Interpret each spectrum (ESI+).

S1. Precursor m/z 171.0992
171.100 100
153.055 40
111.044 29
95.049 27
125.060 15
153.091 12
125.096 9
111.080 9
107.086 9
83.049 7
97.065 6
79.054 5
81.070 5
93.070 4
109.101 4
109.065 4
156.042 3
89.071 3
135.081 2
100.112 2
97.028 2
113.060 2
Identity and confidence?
Ion formula C7H16NaO3+; adduct and structure open. This ion alone may not settle the call. Retention 3.2 min.

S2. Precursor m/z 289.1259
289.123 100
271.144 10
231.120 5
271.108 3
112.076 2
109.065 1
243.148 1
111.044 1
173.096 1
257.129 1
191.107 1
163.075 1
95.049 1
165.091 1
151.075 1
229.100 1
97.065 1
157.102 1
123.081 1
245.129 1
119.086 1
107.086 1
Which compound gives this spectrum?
By mass alone: 157.102 C12H13+, 123.081 C8H11O+, 119.086 C9H11+, 112.076 C6H10NO+, 111.044 C6H7O2+, 109.065 C7H9O+, 107.086 C8H11+, 97.065 C6H9O+, 95.049 C6H7O+. Retention 3.2 min.

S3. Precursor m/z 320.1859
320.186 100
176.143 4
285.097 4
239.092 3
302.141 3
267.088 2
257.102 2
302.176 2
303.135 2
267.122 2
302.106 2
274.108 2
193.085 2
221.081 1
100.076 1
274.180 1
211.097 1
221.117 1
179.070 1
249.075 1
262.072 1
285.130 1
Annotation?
Ion formula C18H26NO4+; adduct and structure open. This scan alone may not settle the call. Confidence 0.96. Retention 3.3 min.
Annotated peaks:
320.186 precursor
302.176 C18H24NO3+
274.180 C17H24NO2+
221.117 C13H17O3+
221.081 C12H13O4+
211.097 C11H15O4+
193.085 C11H13O3+
179.070 C10H11O3+
176.143 C12H18N+
100.076 C5H10NO+
Possible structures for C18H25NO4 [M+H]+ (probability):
0.16 CC1=CC(C2CCC3N2CCCCC32CC(C)C(=O)O2)OC1=O
0.03 CC(C)(C)c1ccc(CC(NC(=O)C2CCOC2)C(=O)O)cc1
0.81 not listed

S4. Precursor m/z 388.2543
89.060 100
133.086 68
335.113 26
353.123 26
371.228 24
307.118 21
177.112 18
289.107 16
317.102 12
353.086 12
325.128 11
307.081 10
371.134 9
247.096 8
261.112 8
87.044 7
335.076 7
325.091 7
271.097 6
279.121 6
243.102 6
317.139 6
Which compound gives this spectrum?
Tentatively Octaethylene glycol, OCCOCCOCCOCCOCCOCCOCCOCCO (C16H34O9, [M+NH4]+). Class: Organooxygen compounds. Confidence 0.60. Retention 3.2 min.
Annotated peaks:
371.228 C16H35O9+
177.112 C8H17O4+
133.086 C6H13O3+
89.060 C4H9O2+
87.044 C4H7O2+
Possible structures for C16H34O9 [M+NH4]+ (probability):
0.60 Octaethylene glycol, OCCOCCOCCOCCOCCOCCOCCOCCO
0.40 not listed

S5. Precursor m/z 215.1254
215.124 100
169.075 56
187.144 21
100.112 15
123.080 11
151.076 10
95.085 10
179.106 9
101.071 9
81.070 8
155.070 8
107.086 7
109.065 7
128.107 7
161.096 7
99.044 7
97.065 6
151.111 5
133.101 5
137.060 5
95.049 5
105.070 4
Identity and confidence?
Ion formula C9H20NaO4+; adduct and structure open. This ion alone may not settle the call. Retention 3.4 min.

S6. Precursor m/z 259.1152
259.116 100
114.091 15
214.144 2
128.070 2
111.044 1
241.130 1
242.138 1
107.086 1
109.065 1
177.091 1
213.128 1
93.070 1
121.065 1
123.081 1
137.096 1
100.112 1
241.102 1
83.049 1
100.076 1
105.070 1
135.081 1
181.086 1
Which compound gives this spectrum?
Ion formula C10H20NaO6+; adduct and structure open. This ion alone may not settle the call. Retention 3.0 min.

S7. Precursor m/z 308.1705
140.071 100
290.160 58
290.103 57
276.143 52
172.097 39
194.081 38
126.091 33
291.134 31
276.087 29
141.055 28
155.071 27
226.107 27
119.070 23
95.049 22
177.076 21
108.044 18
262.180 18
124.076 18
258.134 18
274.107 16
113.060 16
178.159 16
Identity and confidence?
Best ion formula, uncertain: C13H26NO7+. Confidence 0.84. Retention 3.4 min.
Annotated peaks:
290.160 C13H24NO6+
258.134 C12H20NO5+
226.107 C11H16NO4+
194.081 C10H12NO3+
178.159 C12H20N+
177.076 C7H13O5+
172.097 C8H14NO3+
155.071 C8H11O3+
141.055 C7H9O3+
140.071 C7H10NO2+
126.091 C7H12NO+
124.076 C7H10NO+
119.070 C5H11O3+
113.060 C6H9O2+
108.044 C6H6NO+
95.049 C6H7O+

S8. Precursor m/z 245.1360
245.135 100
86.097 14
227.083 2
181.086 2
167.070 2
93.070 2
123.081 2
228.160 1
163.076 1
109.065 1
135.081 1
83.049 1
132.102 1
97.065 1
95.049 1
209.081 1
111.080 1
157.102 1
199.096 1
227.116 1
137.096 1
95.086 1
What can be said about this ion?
By mass alone: 157.102 C12H13+, 95.086 C7H11+, 93.070 C7H9+, 86.097 C5H12N+. Commonly read as 86.097 (leucine or isoleucine immonium), though other structures fit. Retention 3.4 min.

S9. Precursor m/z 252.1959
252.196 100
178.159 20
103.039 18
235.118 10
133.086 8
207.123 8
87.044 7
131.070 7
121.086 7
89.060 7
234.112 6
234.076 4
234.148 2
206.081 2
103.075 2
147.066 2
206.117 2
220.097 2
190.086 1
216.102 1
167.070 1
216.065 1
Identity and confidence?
Best ion formula, uncertain: C15H26NO2+. Retention 3.1 min.

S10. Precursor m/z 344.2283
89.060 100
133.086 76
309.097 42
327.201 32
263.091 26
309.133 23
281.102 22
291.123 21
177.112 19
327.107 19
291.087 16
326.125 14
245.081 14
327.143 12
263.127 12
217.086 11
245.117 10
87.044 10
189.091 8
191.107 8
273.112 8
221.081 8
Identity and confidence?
[M+NH4]+ of C14H30O8; probably heptaethylene glycol, OCCOCCOCCOCCOCCOCCOCCO or a near isomer. Retention 3.4 min.

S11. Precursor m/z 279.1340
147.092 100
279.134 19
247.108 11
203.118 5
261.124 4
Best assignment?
Likely alpha-ribazole, Cc1cc2ncn(C3OC(CO)C(O)C3O)c2cc1C (C14H18N2O4, [M+H]+). Class: Nucleoside and nucleotide analogues. Confidence 0.81. Retention 3.3 min.
Annotated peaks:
279.134 precursor
247.108 C13H15N2O3+
203.118 C12H15N2O+
147.092 C9H11N2+ (*n1cnc2cc(C)c(C)cc21)
Possible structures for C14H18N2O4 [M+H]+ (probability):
0.81 alpha-ribazole, Cc1cc2ncn(C3OC(CO)C(O)C3O)c2cc1C
0.19 not listed

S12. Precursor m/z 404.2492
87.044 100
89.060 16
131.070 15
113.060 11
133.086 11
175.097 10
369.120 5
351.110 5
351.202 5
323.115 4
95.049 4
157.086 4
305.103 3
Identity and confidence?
Best ion formula, uncertain: C16H38NO10+. This ion alone may not settle the call. Confidence 0.72. Retention 3.3 min.
Annotated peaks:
351.202 C16H31O8+
175.097 C8H15O4+
133.086 C6H13O3+
131.070 C6H11O3+
113.060 C6H9O2+
89.060 C4H9O2+
87.044 C4H7O2+

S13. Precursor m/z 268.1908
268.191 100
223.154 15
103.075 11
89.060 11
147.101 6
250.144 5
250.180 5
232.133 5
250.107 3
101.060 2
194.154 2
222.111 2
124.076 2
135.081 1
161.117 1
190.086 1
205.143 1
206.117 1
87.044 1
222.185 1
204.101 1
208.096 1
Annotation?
Best ion formula, uncertain: C15H26NO3+. Confidence 0.71. Retention 3.3 min.
Annotated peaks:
268.191 precursor
250.180 C15H24NO2+
222.185 C14H24NO+
206.117 C12H16NO2+
194.154 C12H20NO+
161.117 C8H17O3+
147.101 C7H15O3+
135.081 C9H11O+
124.076 C7H10NO+
103.075 C5H11O2+
101.060 C5H9O2+
87.044 C4H7O2+

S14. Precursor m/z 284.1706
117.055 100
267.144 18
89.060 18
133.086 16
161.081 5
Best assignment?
Tentatively COC(=O)COCCOCCOCCOCCO (C11H22O7, [M+NH4]+). Class: Carboxylic acids and derivatives. Confidence 0.69. Retention 3.4 min.
Annotated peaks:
267.144 C11H23O7+
133.086 C6H13O3+
117.055 C5H9O3+
89.060 C4H9O2+
Possible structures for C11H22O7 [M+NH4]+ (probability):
0.69 COC(=O)COCCOCCOCCOCCO
0.31 not listed

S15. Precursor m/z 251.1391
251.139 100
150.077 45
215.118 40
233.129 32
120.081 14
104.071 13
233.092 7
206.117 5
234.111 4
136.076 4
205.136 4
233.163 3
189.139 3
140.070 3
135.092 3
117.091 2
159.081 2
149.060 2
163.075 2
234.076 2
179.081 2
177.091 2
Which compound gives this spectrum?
Ion C13H19N2O3+, likely [M+H]+ of C13H18N2O3; structure open. Confidence 0.71. Retention 3.0 min.
Annotated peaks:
251.139 precursor
233.129 C13H17N2O2+
215.118 C13H15N2O+
206.117 C12H16NO2+
189.139 C12H17N2+
179.081 C9H11N2O2+
177.091 C11H13O2+
163.075 C10H11O2+
159.081 C11H11O+
149.060 C9H9O2+
140.070 C7H10NO2+
136.076 C8H10NO+
135.092 C8H11N2+
120.081 C8H10N+
117.091 C6H13O2+
104.071 C4H10NO2+

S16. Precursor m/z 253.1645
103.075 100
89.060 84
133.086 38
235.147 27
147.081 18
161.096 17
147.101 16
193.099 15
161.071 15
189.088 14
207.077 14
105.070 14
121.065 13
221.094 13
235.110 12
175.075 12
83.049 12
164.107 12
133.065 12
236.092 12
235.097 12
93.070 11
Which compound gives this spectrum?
By mass alone: 164.107 C10H14NO+, 133.086 C6H13O3+, 103.075 C5H11O2+, 89.060 C4H9O2+. Commonly read as 133.086 (polyethylene glycol unit), 89.060 (polyethylene glycol unit), though other structures fit. Candidate ion formulas, none certain: C11H25O6+ 0.26. Retention 3.3 min.

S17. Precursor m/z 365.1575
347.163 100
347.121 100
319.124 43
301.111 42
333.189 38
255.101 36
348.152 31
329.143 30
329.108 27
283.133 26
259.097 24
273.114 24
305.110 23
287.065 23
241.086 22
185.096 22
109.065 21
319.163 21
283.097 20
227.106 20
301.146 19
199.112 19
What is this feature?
Ion formula C14H30KO8+; adduct and structure open. This ion alone may not settle the call. Retention 3.3 min.

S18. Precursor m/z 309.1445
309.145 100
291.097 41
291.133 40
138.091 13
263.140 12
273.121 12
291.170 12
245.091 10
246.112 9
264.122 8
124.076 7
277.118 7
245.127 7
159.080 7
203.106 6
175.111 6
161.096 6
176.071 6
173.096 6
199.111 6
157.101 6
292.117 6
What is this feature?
Ion formula C15H21N2O5+; adduct and structure open. Confidence 0.99. Retention 3.3 min.
Annotated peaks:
309.145 precursor
292.117 C15H18NO5+
291.133 C15H19N2O4+
277.118 C14H17N2O4+
264.122 C14H18NO4+
246.112 C14H16NO3+
245.091 C13H13N2O3+
203.106 C13H15O2+
199.111 C14H15O+
176.071 C10H10NO2+
175.111 C12H15O+
173.096 C12H13O+
161.096 C11H13O+
159.080 C11H11O+
157.101 C12H13+
138.091 C8H12NO+
124.076 C7H10NO+

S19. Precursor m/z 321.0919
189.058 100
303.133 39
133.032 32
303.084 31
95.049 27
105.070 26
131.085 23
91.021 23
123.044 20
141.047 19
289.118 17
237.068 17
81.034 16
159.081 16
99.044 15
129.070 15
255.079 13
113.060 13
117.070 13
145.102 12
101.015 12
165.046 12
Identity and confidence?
By mass alone: 145.102 C11H13+, 131.085 C10H11+, 129.070 C10H9+, 123.044 C7H7O2+, 117.070 C9H9+, 113.060 C6H9O2+, 105.070 C8H9+, 99.044 C5H7O2+, 95.049 C6H7O+, 81.034 C5H5O+. Retention 3.3 min.

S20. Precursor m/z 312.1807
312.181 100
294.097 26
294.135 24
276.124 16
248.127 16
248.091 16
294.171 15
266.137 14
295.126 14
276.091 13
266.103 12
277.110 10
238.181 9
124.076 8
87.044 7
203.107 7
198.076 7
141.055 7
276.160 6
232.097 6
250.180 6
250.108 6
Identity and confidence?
Likely calcium adduct ion: CaC10H30N3O5+. Confidence 0.55. Retention 3.3 min.

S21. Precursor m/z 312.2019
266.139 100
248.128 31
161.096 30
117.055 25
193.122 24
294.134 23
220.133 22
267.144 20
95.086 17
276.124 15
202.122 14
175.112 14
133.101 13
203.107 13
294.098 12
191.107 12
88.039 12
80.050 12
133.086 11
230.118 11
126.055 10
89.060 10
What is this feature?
Ion formula C13H30NO7+; adduct and structure open. This scan alone may not settle the call. Retention 3.4 min.

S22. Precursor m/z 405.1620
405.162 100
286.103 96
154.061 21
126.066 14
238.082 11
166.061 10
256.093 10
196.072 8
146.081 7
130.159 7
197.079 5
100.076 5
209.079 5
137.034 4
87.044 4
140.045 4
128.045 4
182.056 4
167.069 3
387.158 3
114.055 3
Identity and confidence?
By mass alone: 154.061 C6H8N3O2+, 146.081 C6H12NO3+, 130.159 C8H20N+, 126.066 C5H8N3O+. Candidate ion formulas, none certain: C15H25N4O9+ 0.43. Retention 3.1 min.

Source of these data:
Source given for the study: environmental samples
Acquired on: Q Exactive
Preparation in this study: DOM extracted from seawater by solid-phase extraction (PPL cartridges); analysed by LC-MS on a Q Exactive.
Setting: coral reef
Method: Q Exactive LC-MS
Extract: solid-phase extraction (PPL)
Material: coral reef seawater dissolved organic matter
Data set: DOM - Curacao Coral Reef
